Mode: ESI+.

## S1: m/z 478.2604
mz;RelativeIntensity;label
126.026;666;
145.104;409;C8H17S+
147.120;496;C8H19S+
157.102;362;C12H13+
159.121;520;C9H19S+
161.135;458;C9H21S+
185.132;566;C14H17+
197.133;328;C15H17+
199.150;999;C15H19+
208.066;447;C7H14NO4S+
213.166;480;
253.194;458;C19H25+
337.254;386;
352.262;660;
ID: [M+H-2H2O]+ of C26H43NO7S; a weak lead is CC(CCC(=O)NCCS(=O)(=O)O)C1CCC2C3C(O)CC4CC(=O)CCC4(C)C3CC(O)C12C or something close to it. It comes off at 3.8 min.

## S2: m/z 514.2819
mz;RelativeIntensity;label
126.025;874;
147.119;271;C8H19S+
149.135;241;
159.119;318;C9H19S+
161.135;341;C9H21S+
175.150;386;
199.149;275;C15H19+
222.044;621;C7H12NO5S+
253.195;675;C19H25+
257.227;999;C19H29+
307.241;294;C23H31+
335.236;494;C24H31O+
353.246;362;C24H33O2+
462.264;228;
ID: Likely formula C26H43NO7S ([M+H]+, ion C26H44NO7S+). Likely class: Steroids and steroid derivatives. A better scan would help confirm this. It comes off at 3.8 min.
Ranked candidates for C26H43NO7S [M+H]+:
  15% CC(=CCC(=O)NCCS(=O)(=O)O)C1CCC2C3C(O)C(O)C4CC(O)CCC4(C)C3CCC12C (in silico)
  4% CC(=CCC(=O)NCCS(=O)(=O)O)C1CCC2C3C(O)CC4CC(O)CCC4(C)C3CC(O)C12C (in silico)
  81% none of these

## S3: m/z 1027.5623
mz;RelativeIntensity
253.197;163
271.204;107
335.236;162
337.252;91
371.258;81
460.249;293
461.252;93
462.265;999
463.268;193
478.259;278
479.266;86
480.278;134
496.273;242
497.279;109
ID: Tentatively 7-oxo-taurodeoxycholate, CC(CCC(=O)NCCS(=O)(=O)O)C1CCC2C3C(=O)CC4CC(O)CCC4(C)C3CC(O)C12C (C26H43NO7S, [2M+H]+). Likely class: Steroids and steroid derivatives. This ion alone may not settle the call. It comes off at 3.8 min.

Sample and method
Source given for the study: animalia
MS platform: maXis
Preparation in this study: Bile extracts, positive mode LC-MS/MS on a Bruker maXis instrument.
Material: bile
Method: positive mode LC-MS/MS, maXis
Title: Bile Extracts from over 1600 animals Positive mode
